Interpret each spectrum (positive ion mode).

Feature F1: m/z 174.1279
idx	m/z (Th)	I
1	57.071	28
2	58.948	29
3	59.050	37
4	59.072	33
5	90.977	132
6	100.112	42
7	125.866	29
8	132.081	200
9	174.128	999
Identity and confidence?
Ion formula C12H16N+; adduct and structure open. Retention time: 9.3 min.

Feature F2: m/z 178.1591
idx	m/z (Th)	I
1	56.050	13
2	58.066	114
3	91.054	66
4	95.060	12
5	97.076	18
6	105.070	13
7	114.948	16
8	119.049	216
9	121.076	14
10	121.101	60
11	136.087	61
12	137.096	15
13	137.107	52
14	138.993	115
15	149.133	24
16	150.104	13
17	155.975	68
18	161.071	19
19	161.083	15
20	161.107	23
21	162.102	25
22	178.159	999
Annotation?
Tentative composition C12H20N+. Another ion of the same compound would help confirm this. Retention time: 11.8 min.

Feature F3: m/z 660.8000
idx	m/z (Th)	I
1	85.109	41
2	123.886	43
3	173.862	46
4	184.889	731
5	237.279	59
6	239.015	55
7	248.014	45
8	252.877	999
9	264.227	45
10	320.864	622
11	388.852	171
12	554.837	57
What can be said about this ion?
Likely inorganic or metal-containing ion. Confidence 0.80. Retention time: 11.8 min.

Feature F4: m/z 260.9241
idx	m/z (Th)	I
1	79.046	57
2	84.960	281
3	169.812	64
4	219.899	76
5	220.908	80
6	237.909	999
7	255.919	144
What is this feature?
Likely inorganic or metal-containing ion. Confidence 0.80. Retention time: 12.5 min.

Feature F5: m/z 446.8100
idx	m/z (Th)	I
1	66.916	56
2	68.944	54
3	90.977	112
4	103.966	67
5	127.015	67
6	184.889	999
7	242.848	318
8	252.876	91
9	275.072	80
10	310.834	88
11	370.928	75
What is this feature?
Likely inorganic or metal-containing ion. Confidence 0.80. Retention time: 9.2 min.

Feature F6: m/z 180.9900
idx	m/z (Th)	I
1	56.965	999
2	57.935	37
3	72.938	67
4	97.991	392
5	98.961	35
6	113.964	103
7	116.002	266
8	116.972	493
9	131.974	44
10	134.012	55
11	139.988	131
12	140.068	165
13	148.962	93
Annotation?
Likely inorganic or metal-containing ion. Confidence 0.80. Retention time: 3.8 min.

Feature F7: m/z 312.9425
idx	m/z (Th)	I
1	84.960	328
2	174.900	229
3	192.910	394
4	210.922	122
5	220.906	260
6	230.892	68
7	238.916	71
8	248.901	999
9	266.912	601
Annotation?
Likely inorganic or metal-containing ion. Confidence 0.80. Retention time: 3.1 min.

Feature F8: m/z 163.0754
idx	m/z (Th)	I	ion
1	82.014	35
2	100.024	136
3	105.034	999	C7H5O+
4	118.035	37
5	163.075	183	C10H11O2+ precursor
Best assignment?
C10H11O2+; most likely C10H10O2 as [M+H]+. No structure assigned. Confidence 0.86. Retention time: 6.5 min.
Ranked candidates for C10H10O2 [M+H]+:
  Allyl benzoate, C=CCOC(=O)c1ccccc1, p=0.35
  1-(7-methoxycyclohepta-1,3,4,6-tetraen-1-yl)ethanone, COC1=CC=C=CC=C1C(C)=O, p=0.11
  Benzoylacetone, CC(=O)CC(=O)c1ccccc1, p=0.09
  something else, p=0.45

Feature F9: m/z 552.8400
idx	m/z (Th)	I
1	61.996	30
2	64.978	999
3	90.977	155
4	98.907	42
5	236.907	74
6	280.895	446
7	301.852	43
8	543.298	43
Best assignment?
Likely inorganic or metal-containing ion. Confidence 0.80. Retention time: 11.8 min.

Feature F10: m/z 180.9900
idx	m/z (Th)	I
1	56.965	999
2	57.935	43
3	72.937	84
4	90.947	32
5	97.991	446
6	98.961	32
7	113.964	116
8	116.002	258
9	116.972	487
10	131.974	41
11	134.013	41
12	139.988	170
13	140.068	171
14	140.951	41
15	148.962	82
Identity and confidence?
Likely inorganic or metal-containing ion. Confidence 0.80. Retention time: 3.1 min.

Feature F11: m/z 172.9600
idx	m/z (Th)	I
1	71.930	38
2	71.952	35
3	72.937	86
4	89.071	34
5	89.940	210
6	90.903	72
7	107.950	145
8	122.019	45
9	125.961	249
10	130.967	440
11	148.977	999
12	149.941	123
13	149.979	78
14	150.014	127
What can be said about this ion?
Likely inorganic or metal-containing ion. Confidence 0.80. Retention time: 4.2 min.

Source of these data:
Instrument: Q Exactive
Run type: blank
Title: ONR Primary - Rat - fecal
